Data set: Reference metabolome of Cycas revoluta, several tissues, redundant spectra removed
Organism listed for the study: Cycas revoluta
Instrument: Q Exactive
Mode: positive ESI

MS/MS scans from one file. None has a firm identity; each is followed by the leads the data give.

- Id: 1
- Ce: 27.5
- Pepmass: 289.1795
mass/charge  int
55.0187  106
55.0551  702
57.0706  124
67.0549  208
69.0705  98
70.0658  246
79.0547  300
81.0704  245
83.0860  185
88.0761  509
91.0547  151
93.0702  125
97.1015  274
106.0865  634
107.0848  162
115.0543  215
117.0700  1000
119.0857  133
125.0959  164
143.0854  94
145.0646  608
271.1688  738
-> Precursor loses H2O to 271.1688. Small ions: 143.0854 C11H11+, 125.0959 C8H13O+, 119.0857 C9H11+, 117.0700 C9H9+, 115.0543 C9H7+, 97.1015 C7H13+, 93.0702 C7H9+, 91.0547 C7H7+, 88.0761 C4H10NO+, 83.0860 C6H11+, 81.0704 C6H9+, 79.0547 C6H7+, 70.0658 C4H8N+, 69.0705 C5H9+, 67.0549 C5H7+.

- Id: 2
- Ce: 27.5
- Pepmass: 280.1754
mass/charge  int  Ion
55.0550  210  C4H7+
67.0549  550  C5H7+
69.0705  199  C5H9+
79.0547  502  C6H7+
81.0704  335  C6H9+ loss of C6H17NO6
83.0498  192  C5H7O+ loss of C7H19NO5
91.0545  290  C7H7+ loss of C5H19NO6
93.0702  482  C7H9+ loss of C5H17NO6
97.0288  326  C5H5O2+ loss of C7H21NO4
107.0858  353  C8H11+ loss of C4H15NO6
109.1015  181  C8H13+ loss of C4H13NO6
111.0444  233  C6H7O2+ loss of C6H19NO4
119.0854  203  C9H11+ loss of C3H15NO6
121.1013  550  C9H13+ loss of C3H13NO6
131.0852  222  C10H11+ loss of C2H15NO6
145.1009  228  C11H13+ loss of CH13NO6
149.0230  217
150.0268  189
163.1117  212  C11H15O+ loss of CH11NO5
191.1067  264  C12H15O2+ loss of H11NO4
209.1170  1000  C12H17O3+ loss of H9NO3
227.1271  363  C12H19O4+ loss of 2 H2O + NH3
-> Best ion formula, uncertain: C12H26NO6+. Confidence 0.62.

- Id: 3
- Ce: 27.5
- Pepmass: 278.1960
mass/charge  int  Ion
55.0551  220  C4H7+
67.0549  645  C5H7+
69.0707  128  C5H9+
79.0548  243  C6H7+ loss of C7H21NO5
81.0341  298  C5H5O+ loss of C8H23NO4
81.0704  1000  C6H9+ loss of C7H19NO5
83.0497  202  C5H7O+ loss of C8H21NO4
87.0446  133  C4H7O2+ loss of C9H21NO3
91.0547  412  C7H7+ loss of C6H21NO5
93.0703  178  C7H9+ loss of C6H19NO5
95.0496  287  C6H7O+ loss of C7H21NO4
95.0859  174  C7H11+ loss of C6H17NO5
105.0702  383  C8H9+ loss of C5H19NO5
107.0859  219  C8H11+ loss of C5H17NO5
109.1013  184  C8H13+ loss of C5H15NO5
119.0857  177  C9H11+ loss of C4H17NO5
133.1012  285  C10H13+ loss of C3H15NO5
147.1164  129  C11H15+ loss of C2H13NO5
193.1224  349  C12H17O2+ loss of CH11NO3
210.1483  238  C12H20NO2+ loss of CH8O3
211.1329  189  C12H19O3+ loss of CH9NO2
228.1592  438  C12H22NO3+ loss of CH6O2
-> Best ion formula, uncertain: C13H28NO5+. Confidence 0.73.

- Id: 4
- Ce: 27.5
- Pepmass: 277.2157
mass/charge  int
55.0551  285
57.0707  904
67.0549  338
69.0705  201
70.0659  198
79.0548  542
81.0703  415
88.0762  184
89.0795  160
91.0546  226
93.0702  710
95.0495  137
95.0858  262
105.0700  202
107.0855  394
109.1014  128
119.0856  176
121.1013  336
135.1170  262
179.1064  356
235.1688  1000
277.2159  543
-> Precursor loses C3H6 to 235.1688. Small ions: 135.1170 C10H15+, 121.1013 C9H13+, 119.0856 C9H11+, 109.1014 C8H13+, 107.0855 C8H11+, 105.0700 C8H9+, 95.0858 C7H11+, 95.0495 C6H7O+, 93.0702 C7H9+, 91.0546 C7H7+, 81.0703 C6H9+, 79.0548 C6H7+, 69.0705 C5H9+, 67.0549 C5H7+.

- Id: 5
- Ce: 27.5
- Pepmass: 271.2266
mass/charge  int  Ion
55.0551  913  C4H7+
67.0550  586  C5H7+
69.0706  971  C5H9+
79.0549  266  C6H7+ loss of C10H24O3
81.0704  824  C6H9+ loss of C10H22O3
83.0860  454  C6H11+ loss of C10H20O3
91.0546  402  C7H7+ loss of C9H24O3
93.0703  343  C7H9+ loss of C9H22O3
95.0858  667  C7H11+ loss of C9H20O3
97.1014  347  C7H13+ loss of C9H18O3
105.0700  252  C8H9+ loss of C8H22O3
107.0859  222  C8H11+ loss of C8H20O3
109.1015  280  C8H13+ loss of C8H18O3
119.0859  276  C9H11+ loss of C7H20O3
121.1012  268  C9H13+ loss of C7H18O3
153.0700  459
155.0854  206
165.0696  1000
181.0642  219
183.0802  324
211.0753  351
217.1953  216  C16H25+ loss of 3 H2O
-> Composition C16H31O3+; not identified further. Confidence 1.00.

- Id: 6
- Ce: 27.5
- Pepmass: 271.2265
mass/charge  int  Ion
55.0551  903  C4H7+
57.0707  182  C4H9+
67.0549  672  C5H7+
69.0705  1000  C5H9+
79.0547  312  C6H7+ loss of C10H24O3
81.0704  930  C6H9+ loss of C10H22O3
83.0860  592  C6H11+ loss of C10H20O3
91.0546  333  C7H7+ loss of C9H24O3
93.0702  472  C7H9+ loss of C9H22O3
95.0858  873  C7H11+ loss of C9H20O3
97.1014  391  C7H13+ loss of C9H18O3
105.0701  268  C8H9+ loss of C8H22O3
107.0858  215  C8H11+ loss of C8H20O3
109.1015  338  C8H13+ loss of C8H18O3
119.0856  332  C9H11+ loss of C7H20O3
121.1011  282  C9H13+ loss of C7H18O3
133.1009  324  C10H13+ loss of C6H18O3
135.1165  188  C10H15+ loss of C6H16O3
147.1167  167  C11H15+ loss of C5H16O3
161.1319  159
217.1947  345  C16H25+ loss of 3 H2O
235.2051  226  C16H27O+ loss of 2 H2O
-> Composition C16H31O3+; not identified further. Confidence 1.00.

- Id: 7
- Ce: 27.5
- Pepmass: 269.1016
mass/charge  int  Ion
57.0343  461  C3H5O+
75.0446  163  C3H7O2+ loss of C10H10O4
89.0390  139  C7H5+ loss of C6H12O6
91.0545  247  C7H7+ loss of C6H10O6
95.0495  97  C6H7O+ loss of C7H10O5
98.9754  109
103.0545  118  C8H7+ loss of C5H10O6
107.0493  81  C7H7O+ loss of C6H10O5
117.0336  503  C8H5O+ loss of C5H12O5
119.0490  151  C8H7O+ loss of C5H10O5
121.0649  80  C8H9O+ loss of C5H8O5
131.0491  130  C9H7O+ loss of C4H10O5
134.0362  280  C8H6O2+•
135.0439  74  C8H7O2+ loss of C5H10O4
145.0283  795  C9H5O2+ loss of C4H12O4
147.0443  125  C9H7O2+ loss of C4H10O4
149.0596  168  C9H9O2+ loss of C4H8O4
163.0389  160  C9H7O3+ loss of C4H10O3
177.0544  1000  C10H9O3+ loss of C3H8O3
179.0337  83  C9H7O4+ loss of C4H10O2
180.0414  565  C9H8O4+•
195.0649  332  C10H11O4+ loss of C3H6O2
-> Tentatively COc1cc(C=CC(=O)O)ccc1OCC(O)CO or a related isomer (C13H16O6, [M+H]+). Confidence 0.50.
Structure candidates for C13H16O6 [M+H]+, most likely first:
- COc1cc(C=CC(=O)O)ccc1OCC(O)CO 0.26
- not listed 0.74

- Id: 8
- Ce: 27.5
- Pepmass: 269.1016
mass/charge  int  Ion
57.0343  461  C3H5O+
75.0446  163  C3H7O2+ loss of C10H10O4
89.0390  139  C7H5+ loss of C6H12O6
91.0545  247  C7H7+ loss of C6H10O6
95.0495  97  C6H7O+ loss of C7H10O5
98.9754  109
103.0545  118  C8H7+ loss of C5H10O6
107.0493  81  C7H7O+ loss of C6H10O5
117.0336  503  C8H5O+ loss of C5H12O5
119.0490  151  C8H7O+ loss of C5H10O5
121.0649  80  C8H9O+ loss of C5H8O5
131.0491  130  C9H7O+ loss of C4H10O5
134.0362  280  C8H6O2+•
135.0439  74  C8H7O2+ loss of C5H10O4
145.0283  795  C9H5O2+ loss of C4H12O4
147.0443  125  C9H7O2+ loss of C4H10O4
149.0596  168  C9H9O2+ loss of C4H8O4
163.0389  160  C9H7O3+ loss of C4H10O3
177.0544  1000  C10H9O3+ loss of C3H8O3
179.0337  83  C9H7O4+ loss of C4H10O2
180.0414  565  C9H8O4+•
195.0649  332  C10H11O4+ loss of C3H6O2
-> Tentatively COc1cc(C=CC(=O)O)ccc1OCC(O)CO or a related isomer (C13H16O6, [M+H]+). Confidence 0.50.
Structure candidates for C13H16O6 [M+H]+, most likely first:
- COc1cc(C=CC(=O)O)ccc1OCC(O)CO 0.26
- not listed 0.74

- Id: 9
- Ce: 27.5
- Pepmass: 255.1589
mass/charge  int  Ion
55.0550  490  C4H7+
57.0343  753  C3H5O+ loss of C11H18O3
67.0549  960  C5H7+ loss of C9H16O4
69.0705  364  C5H9+ loss of C9H14O4
79.0547  924  C6H7+ loss of C8H16O4
81.0704  514  C6H9+ loss of C8H14O4
83.0496  248  C5H7O+ loss of C9H16O3
91.0546  357  C7H7+ loss of C7H16O4
93.0702  1000  C7H9+ loss of C7H14O4
95.0495  114  C6H7O+ loss of C8H16O3
95.0857  157  C7H11+ loss of C7H12O4
97.0651  207  C6H9O+ loss of C8H14O3
97.1015  199  C7H13+ loss of C7H10O4
105.0703  99  C8H9+ loss of C6H14O4
107.0858  590  C8H11+ loss of C6H12O4
109.1014  97  C8H13+ loss of C6H10O4
117.0702  97  C9H9+ loss of C5H14O4
119.0856  127  C9H11+ loss of C5H12O4
135.1167  677  C10H15+ loss of C4H8O4
145.1012  138  C11H13+ loss of C3H10O4
181.1218  166  C11H17O2+ loss of C3H6O2
255.1581  563  C14H23O4+ (precursor)
-> Likely formula C14H22O4 ([M+H]+, ion C14H23O4+). Confidence 0.72.

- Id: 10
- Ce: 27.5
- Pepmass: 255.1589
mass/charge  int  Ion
55.0551  395  C4H7+
56.9655  169
57.0343  830  C3H5O+ loss of C11H18O3
67.0550  1000  C5H7+ loss of C9H16O4
69.0706  310  C5H9+ loss of C9H14O4
71.0495  126  C4H7O+ loss of C10H16O3
79.0548  819  C6H7+ loss of C8H16O4
81.0340  118  C5H5O+ loss of C9H18O3
81.0705  396  C6H9+ loss of C8H14O4
83.0497  283  C5H7O+ loss of C9H16O3
91.0547  386  C7H7+ loss of C7H16O4
93.0703  939  C7H9+ loss of C7H14O4
95.0859  178  C7H11+ loss of C7H12O4
97.0652  214  C6H9O+ loss of C8H14O3
97.1014  158  C7H13+ loss of C7H10O4
105.0700  157  C8H9+ loss of C6H14O4
107.0857  393  C8H11+ loss of C6H12O4
109.1014  106  C8H13+ loss of C6H10O4
117.0702  107  C9H9+ loss of C5H14O4
135.1168  495  C10H15+ loss of C4H8O4
145.1012  129  C11H13+ loss of C3H10O4
255.1587  669  C14H23O4+ (precursor)
-> Likely formula C14H22O4 ([M+H]+, ion C14H23O4+). Confidence 0.71.

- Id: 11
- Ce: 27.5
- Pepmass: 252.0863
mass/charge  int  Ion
87.0082  31
91.0547  13
93.0702  15
103.0545  72  C8H7+ loss of C4H7NO5
107.0493  14
118.0652  105  C8H8N+ loss of C4H6O5
120.0808  1000  C8H10N+ loss of C4H4O5
128.0492  10
146.0598  182  C9H8NO+ loss of C3H6O4
188.0703  119  C11H10NO2+ loss of CH2O2 + H2O
206.0809  277  C11H12NO3+ loss of CH2O2
-> [M+H]+ of C12H13NO5; best candidate, uncertain: n-carboxyacetyl-d-phenylalanine, O=C(O)CC(=O)NC(Cc1ccccc1)C(=O)O. Confidence 0.51.
Structure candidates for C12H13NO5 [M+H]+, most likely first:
- n-carboxyacetyl-d-phenylalanine, O=C(O)CC(=O)NC(Cc1ccccc1)C(=O)O 0.51
- not listed 0.49

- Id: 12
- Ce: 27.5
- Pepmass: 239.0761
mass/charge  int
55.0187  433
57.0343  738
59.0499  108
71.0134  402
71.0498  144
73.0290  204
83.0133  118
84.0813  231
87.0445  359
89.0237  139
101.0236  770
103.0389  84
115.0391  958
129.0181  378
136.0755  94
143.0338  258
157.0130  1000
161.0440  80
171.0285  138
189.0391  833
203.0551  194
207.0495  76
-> Precursor loses 2 H2O to 203.0551. Small ions: 115.0391 C5H7O3+, 103.0389 C4H7O3+, 101.0236 C4H5O3+, 89.0237 C3H5O3+, 87.0445 C4H7O2+, 84.0813 C5H10N+, 83.0133 C4H3O2+, 73.0290 C3H5O2+, 71.0498 C4H7O+, 71.0134 C3H3O2+, 59.0499 C3H7O+.

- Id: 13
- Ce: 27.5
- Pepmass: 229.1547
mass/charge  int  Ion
58.0659  89  C3H8N+ loss of C8H13NO3
59.0736  24
60.0815  95  C3H10N+ protonated trimethylamine
68.0501  16
70.0658  563  C4H8N+ pyrrolinium (proline/pyrrolidine immonium)
96.0809  18
98.0605  9
114.0550  62  C5H8NO2+ loss of C6H13NO
114.0915  33  C6H12NO+ loss of C5H9NO2
116.0707  17
124.0757  48  C7H10NO+ loss of C4H11NO2
126.0910  8
142.0862  528  C7H12NO2+ loss of C4H9NO
170.0807  21
229.1543  1000  C11H21N2O3+ (precursor)
-> [M]+ of C11H21N2O3, probably Tmap, CC(C(=O)N1CCCC1C(=O)[O-])[N+](C)(C)C. Class: Carboxylic acids and derivatives. Confidence 0.70.
Structure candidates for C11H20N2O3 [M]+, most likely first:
- Tmap, CC(C(=O)N1CCCC1C(=O)[O-])[N+](C)(C)C 0.70
- not listed 0.30

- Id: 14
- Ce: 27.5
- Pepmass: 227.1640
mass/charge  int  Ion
55.0550  49  C4H7+ loss of C9H16O3
56.9656  25
57.0708  37
59.0768  21
67.0549  175  C5H7+ loss of C8H16O3
69.0707  49  C5H9+ loss of C8H14O3
71.0498  1000  C4H7O+ loss of C9H16O2
79.0551  76  C6H7+ loss of C7H16O3
81.0704  267  C6H9+ loss of C7H14O3
87.9903  22
91.0548  33
92.0869  40
93.0699  146  C7H9+ loss of C6H14O3
95.0497  29
95.0859  127  C7H11+ loss of C6H12O3
97.0652  44  C6H9O+ loss of C7H14O2
105.0700  30
107.0856  24
117.0697  35
121.0168  38
135.1167  76  C10H15+ loss of C3H8O3
179.9928  20
-> A weak lead: FA 12:2;O methyl ester, C13H22O3, [M+H]+. Confidence 0.58.

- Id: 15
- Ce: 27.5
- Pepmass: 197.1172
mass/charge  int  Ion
70.9586  182
72.9377  97
79.0548  104  C6H7+ loss of C5H10O3
91.0546  503  C7H7+ loss of C4H10O3
93.0703  290  C7H9+ loss of C4H8O3
95.0493  123  C6H7O+ loss of C5H10O2
105.0702  436  C8H9+ loss of C3H8O3
107.0858  825  C8H11+ loss of C3H6O3
111.9846  132
119.0493  199  C8H7O+ loss of C3H10O2
119.0856  115  C9H11+ loss of C2H6O3
132.9583  287
133.1012  1000  C10H13+ loss of CH2O2 + H2O
135.1168  453  C10H15+ loss of CH2O3
147.0440  831
150.9688  387
151.0752  167  C9H11O2+ loss of C2H6O
155.9741  105
161.0958  404  C11H13O+ loss of 2 H2O
173.9848  255
179.1064  925  C11H15O2+ loss of H2O
197.1170  655  C11H17O3+ (precursor)
-> [M+H]+ of C11H16O3, probably Loliolide, CC1(C)CC(O)CC2(C)OC(=O)C=C12. Confidence 0.71.
Structure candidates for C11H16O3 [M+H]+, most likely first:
- Loliolide, CC1(C)CC(O)CC2(C)OC(=O)C=C12 0.71
- CC1C2CC(C1CO)C1C(=O)OCC21 0.05
- not listed 0.24

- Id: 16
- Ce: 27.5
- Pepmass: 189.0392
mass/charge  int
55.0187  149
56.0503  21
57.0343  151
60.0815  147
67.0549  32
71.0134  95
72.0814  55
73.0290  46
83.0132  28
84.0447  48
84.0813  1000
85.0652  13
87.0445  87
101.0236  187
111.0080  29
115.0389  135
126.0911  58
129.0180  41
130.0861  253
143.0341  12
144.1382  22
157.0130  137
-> Precursor loses CH4O to 157.0130, C2H2O3 to 115.0389. Small ions: 115.0389 C5H7O3+, 101.0236 C4H5O3+, 87.0445 C4H7O2+, 71.0134 C3H3O2+.

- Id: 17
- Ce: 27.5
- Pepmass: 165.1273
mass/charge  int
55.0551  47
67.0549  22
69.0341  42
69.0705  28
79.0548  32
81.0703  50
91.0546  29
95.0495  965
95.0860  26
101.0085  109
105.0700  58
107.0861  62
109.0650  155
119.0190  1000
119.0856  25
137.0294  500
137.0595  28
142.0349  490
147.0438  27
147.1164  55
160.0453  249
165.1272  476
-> Composition C11H17O+; not identified further. Some main peaks are unassigned, so the spectrum may be mixed.

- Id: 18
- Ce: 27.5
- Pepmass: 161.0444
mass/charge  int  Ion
55.0186  207  C3H3O+ loss of C3H6O4
59.0499  145  C3H7O+ loss of C3H2O4
61.0292  165  C2H5O2+ loss of C4H4O3
71.0134  109  C3H3O2+ loss of C3H6O3
73.0290  297  C3H5O2+ loss of C3H4O3
75.0445  42  C3H7O2+ loss of C3H2O3
83.0133  128  C4H3O2+ loss of C2H6O3
84.0449  324
85.0291  95  C4H5O2+ loss of C2H4O3
87.0445  280  C4H7O2+ loss of C2H2O3
97.0287  82  C5H5O2+ loss of CH2O2 + H2O
97.0845  30
101.0235  412  C4H5O3+ loss of C2H4O2
115.0391  213  C5H7O3+ loss of CH2O2
116.0708  42
119.0190  24
125.0237  27
129.0182  1000  C5H5O4+ loss of CH4O
130.0504  31
143.0341  25
147.0287  119  C5H7O5+ loss of CH2
161.0444  91  C6H9O5+ (precursor)
-> Likely formula C6H8O5 ([M+H]+, ion C6H9O5+). Confidence 0.80.
Structure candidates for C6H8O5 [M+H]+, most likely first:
- 2-hydroxy-3,4-dimethoxy-2H-furan-5-one, COC1=C(OC)C(O)OC1=O 0.08
- COC1=C(O)C(=O)OC1OC (in silico) 0.05
- not listed 0.87

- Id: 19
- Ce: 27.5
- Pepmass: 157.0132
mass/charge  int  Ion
55.0187  1000  C3H3O+ loss of C3H2O4
55.0550  37
56.9656  456
57.0342  62  C3H5O+ loss of C3O4
61.0290  76
68.9980  135  C3HO2+ loss of C3H4O3
69.0341  67  C4H5O+ loss of C2O4
72.0813  62
73.0290  96  C3H5O2+ loss of C3O3
83.0131  65  C4H3O2+ loss of C2H2O3
83.0497  75
86.0967  61
92.0127  34
98.9758  256
111.0083  122  C5H3O3+ loss of CH2O2
111.0443  73
116.9858  167
119.0188  37
125.0710  65
134.9960  73
139.0026  35
157.0130  139  C6H5O5+ (precursor)
-> Best ion formula, uncertain: C6H5O5+. Confidence 0.68.
Structure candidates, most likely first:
- O=CC(O)C1OC(=O)C(O)=C1O as [M+H-H2O]+ 0.05
- Glucaro-1,4-lactone, O=C1OC(C(O)C(=O)O)C(O)C1O as [M+H-2H2O]+ 0.05
- not listed 0.90

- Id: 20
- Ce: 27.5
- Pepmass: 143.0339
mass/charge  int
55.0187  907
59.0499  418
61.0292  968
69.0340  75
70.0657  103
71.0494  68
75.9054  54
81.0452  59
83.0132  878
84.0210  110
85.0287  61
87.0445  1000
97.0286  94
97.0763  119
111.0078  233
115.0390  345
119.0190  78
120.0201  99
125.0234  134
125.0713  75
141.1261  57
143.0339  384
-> Precursor loses H2O to 125.0234, CO to 115.0390, CH4O to 111.0078, C2H4O2 to 83.0132. Small ions: 125.0234 C6H5O3+, 115.0390 C5H7O3+, 111.0078 C5H3O3+, 97.0286 C5H5O2+, 87.0445 C4H7O2+, 85.0287 C4H5O2+, 83.0132 C4H3O2+, 71.0494 C4H7O+, 69.0340 C4H5O+.

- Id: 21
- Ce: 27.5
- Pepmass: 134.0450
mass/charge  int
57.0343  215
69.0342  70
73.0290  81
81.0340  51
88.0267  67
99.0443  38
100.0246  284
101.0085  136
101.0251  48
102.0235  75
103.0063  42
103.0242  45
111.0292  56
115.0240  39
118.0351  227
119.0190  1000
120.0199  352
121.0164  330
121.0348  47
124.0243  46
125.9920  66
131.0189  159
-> Small ions: 81.0340 C5H5O+, 73.0290 C3H5O2+, 69.0342 C4H5O+.

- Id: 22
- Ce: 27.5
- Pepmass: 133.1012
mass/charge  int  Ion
55.0550  49  C4H7+ loss of C6H6
67.0549  15
79.0548  25
87.1000  15
88.0221  112
89.0024  98
90.0013  12
91.0547  332  C7H7+ loss of C3H6
98.0076  365
99.0063  81
105.0702  1000  C8H9+ loss of C2H4
107.0127  69
117.9594  107
118.9675  14
119.9574  18
131.0855  51
133.1011  622  C10H13+ (precursor)
-> Best ion formula, uncertain: C10H13+. This spectrum alone may not be enough to confirm it. Confidence 0.83.
Structure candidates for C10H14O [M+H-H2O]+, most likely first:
- 4-tert-Butylphenol, CC(C)(C)c1ccc(O)cc1 0.10
- p-Cymen-8-ol, Cc1ccc(C(C)(C)O)cc1 0.04
- Cuminyl alcohol, CC(C)c1ccc(CO)cc1 0.03
- not listed 0.83
